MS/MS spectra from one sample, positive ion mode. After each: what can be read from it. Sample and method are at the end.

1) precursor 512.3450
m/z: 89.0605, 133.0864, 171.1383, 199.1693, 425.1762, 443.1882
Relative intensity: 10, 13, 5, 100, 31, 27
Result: Small ions: 171.1383 C10H19O2+, 133.0864 C6H13O3+. Eluted at 6.4 min.

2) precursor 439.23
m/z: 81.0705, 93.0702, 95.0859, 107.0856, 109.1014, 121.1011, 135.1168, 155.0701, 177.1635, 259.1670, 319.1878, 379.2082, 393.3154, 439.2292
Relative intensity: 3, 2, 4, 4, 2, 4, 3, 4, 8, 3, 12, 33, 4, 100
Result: Small ions: 155.0701 C8H11O3+, 135.1168 C10H15+, 121.1011 C9H13+, 109.1014 C8H13+, 107.0856 C8H11+, 95.0859 C7H11+, 93.0702 C7H9+, 81.0705 C6H9+. Eluted at 6.4 min.

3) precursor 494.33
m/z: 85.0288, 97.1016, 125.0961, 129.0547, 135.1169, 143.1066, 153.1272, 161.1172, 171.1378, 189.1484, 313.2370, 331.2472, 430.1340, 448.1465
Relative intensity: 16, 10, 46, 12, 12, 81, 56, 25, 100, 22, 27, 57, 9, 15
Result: Small ions: 161.1172 C8H17O3+, 153.1272 C10H17O+, 143.1066 C8H15O2+, 135.1169 C10H15+, 129.0547 C6H9O3+, 125.0961 C8H13O+, 97.1016 C7H13+, 85.0288 C4H5O2+. Eluted at 6.4 min.

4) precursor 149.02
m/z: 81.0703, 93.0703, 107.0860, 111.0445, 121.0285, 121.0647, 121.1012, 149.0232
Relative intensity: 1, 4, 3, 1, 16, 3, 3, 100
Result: No annotation. Eluted at 6.4 min.

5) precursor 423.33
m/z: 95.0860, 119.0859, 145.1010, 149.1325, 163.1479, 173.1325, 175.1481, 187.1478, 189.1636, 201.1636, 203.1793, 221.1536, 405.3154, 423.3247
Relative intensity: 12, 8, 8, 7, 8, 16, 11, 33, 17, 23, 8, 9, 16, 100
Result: Small ions: 173.1325 C13H17+, 163.1479 C12H19+, 149.1325 C11H17+, 145.1010 C11H13+, 119.0859 C9H11+, 95.0860 C7H11+. Eluted at 6.4 min.

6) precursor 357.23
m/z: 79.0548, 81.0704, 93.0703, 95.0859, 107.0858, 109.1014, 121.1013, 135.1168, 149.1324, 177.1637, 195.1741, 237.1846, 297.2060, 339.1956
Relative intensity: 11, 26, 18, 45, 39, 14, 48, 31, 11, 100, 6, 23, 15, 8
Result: Small ions: 149.1324 C11H17+, 135.1168 C10H15+, 121.1013 C9H13+, 109.1014 C8H13+, 107.0858 C8H11+, 95.0859 C7H11+, 93.0703 C7H9+, 81.0704 C6H9+, 79.0548 C6H7+. Eluted at 6.4 min.

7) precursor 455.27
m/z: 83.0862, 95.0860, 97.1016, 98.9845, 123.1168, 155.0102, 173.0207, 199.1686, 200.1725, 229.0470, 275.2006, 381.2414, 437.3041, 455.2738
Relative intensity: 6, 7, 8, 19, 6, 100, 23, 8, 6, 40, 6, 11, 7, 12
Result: Small ions: 123.1168 C9H15+, 97.1016 C7H13+, 95.0860 C7H11+, 83.0862 C6H11+. Eluted at 6.4 min.

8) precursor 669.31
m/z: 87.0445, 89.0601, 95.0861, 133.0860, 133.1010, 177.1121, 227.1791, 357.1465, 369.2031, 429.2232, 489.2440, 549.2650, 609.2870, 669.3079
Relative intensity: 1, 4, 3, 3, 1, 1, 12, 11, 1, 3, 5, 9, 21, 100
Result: Small ions: 133.1010 C10H13+, 133.0860 C6H13O3+, 95.0861 C7H11+, 89.0601 C4H9O2+, 87.0445 C4H7O2+. Eluted at 6.5 min.

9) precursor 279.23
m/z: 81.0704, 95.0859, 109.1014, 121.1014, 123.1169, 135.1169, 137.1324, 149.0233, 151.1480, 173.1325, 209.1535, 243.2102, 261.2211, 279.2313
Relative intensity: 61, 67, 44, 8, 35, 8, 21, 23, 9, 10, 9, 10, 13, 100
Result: Small ions: 151.1480 C11H19+, 137.1324 C10H17+, 135.1169 C10H15+, 123.1169 C9H15+. Eluted at 6.5 min.

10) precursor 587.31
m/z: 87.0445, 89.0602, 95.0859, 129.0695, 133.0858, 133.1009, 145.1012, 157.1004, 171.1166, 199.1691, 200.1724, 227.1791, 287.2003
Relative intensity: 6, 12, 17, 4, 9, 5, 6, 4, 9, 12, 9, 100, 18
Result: Small ions: 171.1166 C13H15+, 145.1012 C11H13+, 133.1009 C10H13+, 133.0858 C6H13O3+, 95.0859 C7H11+, 89.0602 C4H9O2+, 87.0445 C4H7O2+. Eluted at 6.5 min.

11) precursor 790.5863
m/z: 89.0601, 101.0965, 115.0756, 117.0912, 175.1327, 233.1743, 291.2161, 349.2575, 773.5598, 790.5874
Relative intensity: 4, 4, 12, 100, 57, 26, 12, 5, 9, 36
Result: Small ions: 117.0912 C6H13O2+, 115.0756 C6H11O2+. Eluted at 6.5 min.

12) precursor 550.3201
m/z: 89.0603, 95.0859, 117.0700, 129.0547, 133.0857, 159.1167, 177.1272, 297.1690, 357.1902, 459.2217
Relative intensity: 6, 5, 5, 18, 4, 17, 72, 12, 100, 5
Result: Small ions: 159.1167 C12H15+, 129.0547 C6H9O3+, 89.0603 C4H9O2+. Eluted at 6.5 min.

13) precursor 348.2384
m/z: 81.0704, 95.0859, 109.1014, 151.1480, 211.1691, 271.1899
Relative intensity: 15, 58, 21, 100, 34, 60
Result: Small ions: 151.1480 C11H19+, 109.1014 C8H13+, 95.0859 C7H11+, 81.0704 C6H9+. Eluted at 6.5 min.

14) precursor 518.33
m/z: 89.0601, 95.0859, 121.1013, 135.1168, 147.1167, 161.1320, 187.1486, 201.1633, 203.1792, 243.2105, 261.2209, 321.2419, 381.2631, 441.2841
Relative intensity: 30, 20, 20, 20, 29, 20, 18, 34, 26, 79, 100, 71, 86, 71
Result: Small ions: 161.1320 C12H17+, 147.1167 C11H15+, 135.1168 C10H15+, 121.1013 C9H13+, 95.0859 C7H11+, 89.0601 C4H9O2+. Eluted at 6.5 min.

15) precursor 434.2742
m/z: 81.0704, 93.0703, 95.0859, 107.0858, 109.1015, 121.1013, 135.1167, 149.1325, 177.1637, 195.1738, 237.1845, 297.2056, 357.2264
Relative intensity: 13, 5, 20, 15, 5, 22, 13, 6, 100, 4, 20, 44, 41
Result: Small ions: 149.1325 C11H17+, 135.1167 C10H15+, 121.1013 C9H13+, 109.1015 C8H13+, 107.0858 C8H11+, 95.0859 C7H11+, 93.0703 C7H9+, 81.0704 C6H9+. Eluted at 6.5 min.

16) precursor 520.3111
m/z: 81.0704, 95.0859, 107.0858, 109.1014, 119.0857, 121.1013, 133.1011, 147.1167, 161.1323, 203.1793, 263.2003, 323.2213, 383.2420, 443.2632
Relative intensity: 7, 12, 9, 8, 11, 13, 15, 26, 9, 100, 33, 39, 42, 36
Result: Small ions: 161.1323 C12H17+, 147.1167 C11H15+, 133.1011 C10H13+, 121.1013 C9H13+, 119.0857 C9H11+, 109.1014 C8H13+, 107.0858 C8H11+, 95.0859 C7H11+, 81.0704 C6H9+. Eluted at 6.5 min.

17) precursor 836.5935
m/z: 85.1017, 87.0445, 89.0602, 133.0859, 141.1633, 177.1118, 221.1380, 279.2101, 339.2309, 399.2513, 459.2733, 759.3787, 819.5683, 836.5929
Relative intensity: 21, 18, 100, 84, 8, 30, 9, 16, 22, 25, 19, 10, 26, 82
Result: Small ions: 141.1633 C10H21+, 133.0859 C6H13O3+, 89.0602 C4H9O2+, 87.0445 C4H7O2+, 85.1017 C6H13+. Eluted at 6.5 min.

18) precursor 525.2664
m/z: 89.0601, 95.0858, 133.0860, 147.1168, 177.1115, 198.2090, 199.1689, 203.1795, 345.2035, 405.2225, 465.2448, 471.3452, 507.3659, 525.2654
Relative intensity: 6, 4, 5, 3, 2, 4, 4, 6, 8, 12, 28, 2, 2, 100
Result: Small ions: 147.1168 C11H15+, 133.0860 C6H13O3+, 95.0858 C7H11+, 89.0601 C4H9O2+. Eluted at 6.5 min.

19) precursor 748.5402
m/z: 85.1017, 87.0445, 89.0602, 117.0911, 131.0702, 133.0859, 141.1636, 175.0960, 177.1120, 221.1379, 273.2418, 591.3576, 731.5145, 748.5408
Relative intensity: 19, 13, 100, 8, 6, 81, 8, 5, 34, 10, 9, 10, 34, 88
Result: Small ions: 141.1636 C10H21+, 133.0859 C6H13O3+, 131.0702 C6H11O3+, 117.0911 C6H13O2+, 89.0602 C4H9O2+, 87.0445 C4H7O2+, 85.1017 C6H13+. Eluted at 6.5 min.

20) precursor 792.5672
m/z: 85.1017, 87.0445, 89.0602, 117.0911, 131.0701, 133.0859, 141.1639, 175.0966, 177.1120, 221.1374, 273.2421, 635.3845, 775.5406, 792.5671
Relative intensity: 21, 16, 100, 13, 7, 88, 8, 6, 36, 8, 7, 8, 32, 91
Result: Small ions: 141.1639 C10H21+, 133.0859 C6H13O3+, 131.0701 C6H11O3+, 117.0911 C6H13O2+, 89.0602 C4H9O2+, 87.0445 C4H7O2+, 85.1017 C6H13+. Eluted at 6.5 min.

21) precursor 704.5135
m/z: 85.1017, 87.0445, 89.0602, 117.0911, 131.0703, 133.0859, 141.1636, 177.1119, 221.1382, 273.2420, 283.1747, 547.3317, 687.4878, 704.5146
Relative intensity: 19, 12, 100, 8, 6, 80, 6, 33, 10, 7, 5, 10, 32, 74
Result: Small ions: 141.1636 C10H21+, 133.0859 C6H13O3+, 131.0703 C6H11O3+, 117.0911 C6H13O2+, 89.0602 C4H9O2+, 87.0445 C4H7O2+, 85.1017 C6H13+. Eluted at 6.6 min.

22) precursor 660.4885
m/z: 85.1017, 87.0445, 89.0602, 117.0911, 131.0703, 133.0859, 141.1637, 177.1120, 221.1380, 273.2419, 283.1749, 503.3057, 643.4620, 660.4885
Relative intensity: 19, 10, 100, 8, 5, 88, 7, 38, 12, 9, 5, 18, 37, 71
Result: Small ions: 141.1637 C10H21+, 133.0859 C6H13O3+, 131.0703 C6H11O3+, 117.0911 C6H13O2+, 89.0602 C4H9O2+, 87.0445 C4H7O2+, 85.1017 C6H13+. Eluted at 6.6 min.

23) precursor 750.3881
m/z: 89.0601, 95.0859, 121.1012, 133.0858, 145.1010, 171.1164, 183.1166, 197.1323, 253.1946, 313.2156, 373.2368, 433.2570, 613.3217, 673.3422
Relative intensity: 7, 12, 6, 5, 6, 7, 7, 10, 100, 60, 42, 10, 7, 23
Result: Small ions: 171.1164 C13H15+, 145.1010 C11H13+, 133.0858 C6H13O3+, 121.1012 C9H13+, 95.0859 C7H11+, 89.0601 C4H9O2+. Eluted at 6.6 min.

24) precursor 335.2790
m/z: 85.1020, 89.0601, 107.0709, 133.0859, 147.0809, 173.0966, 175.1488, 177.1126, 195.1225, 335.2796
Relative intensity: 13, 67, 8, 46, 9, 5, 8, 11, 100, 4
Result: Small ions: 133.0859 C6H13O3+, 107.0709 C4H11O3+, 89.0601 C4H9O2+. Eluted at 6.6 min.

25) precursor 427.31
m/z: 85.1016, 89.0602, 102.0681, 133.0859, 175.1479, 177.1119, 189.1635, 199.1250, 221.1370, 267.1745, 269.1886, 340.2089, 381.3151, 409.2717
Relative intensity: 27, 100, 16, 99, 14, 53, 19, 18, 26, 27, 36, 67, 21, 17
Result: Small ions: 133.0859 C6H13O3+, 89.0602 C4H9O2+, 85.1016 C6H13+. Eluted at 6.6 min.

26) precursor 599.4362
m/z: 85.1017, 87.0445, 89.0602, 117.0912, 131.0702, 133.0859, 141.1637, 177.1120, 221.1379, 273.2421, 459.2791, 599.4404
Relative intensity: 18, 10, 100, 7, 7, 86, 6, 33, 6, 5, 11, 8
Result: Small ions: 141.1637 C10H21+, 133.0859 C6H13O3+, 131.0702 C6H11O3+, 117.0912 C6H13O2+, 89.0602 C4H9O2+, 87.0445 C4H7O2+, 85.1017 C6H13+. Eluted at 6.6 min.

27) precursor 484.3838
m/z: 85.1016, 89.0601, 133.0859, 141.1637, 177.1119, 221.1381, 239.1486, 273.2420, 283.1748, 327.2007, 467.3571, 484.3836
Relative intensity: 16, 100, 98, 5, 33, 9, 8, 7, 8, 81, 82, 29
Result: Small ions: 141.1637 C10H21+, 133.0859 C6H13O3+, 89.0601 C4H9O2+, 85.1016 C6H13+. Eluted at 6.6 min.

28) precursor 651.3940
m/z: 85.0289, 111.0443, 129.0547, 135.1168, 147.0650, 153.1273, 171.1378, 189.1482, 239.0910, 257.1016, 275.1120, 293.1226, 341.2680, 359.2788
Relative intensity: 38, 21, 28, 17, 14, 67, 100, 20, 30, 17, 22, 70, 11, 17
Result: Small ions: 171.1378 C10H19O2+, 153.1273 C10H17O+, 135.1168 C10H15+, 129.0547 C6H9O3+, 111.0443 C6H7O2+, 85.0289 C4H5O2+. Eluted at 6.6 min.

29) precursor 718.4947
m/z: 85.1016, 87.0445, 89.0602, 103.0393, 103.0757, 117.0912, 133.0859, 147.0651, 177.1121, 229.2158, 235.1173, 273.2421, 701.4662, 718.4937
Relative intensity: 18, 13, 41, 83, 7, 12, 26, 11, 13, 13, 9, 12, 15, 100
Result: Small ions: 133.0859 C6H13O3+, 117.0912 C6H13O2+, 103.0757 C5H11O2+, 103.0393 C4H7O3+, 89.0602 C4H9O2+, 87.0445 C4H7O2+, 85.1016 C6H13+. Eluted at 6.6 min.

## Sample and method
Organism or sample type: Homo sapiens
Acquired on: Q Exactive
This injection: material: feces; method: Q Exactive
Title: AMG SeedGrant
Accession: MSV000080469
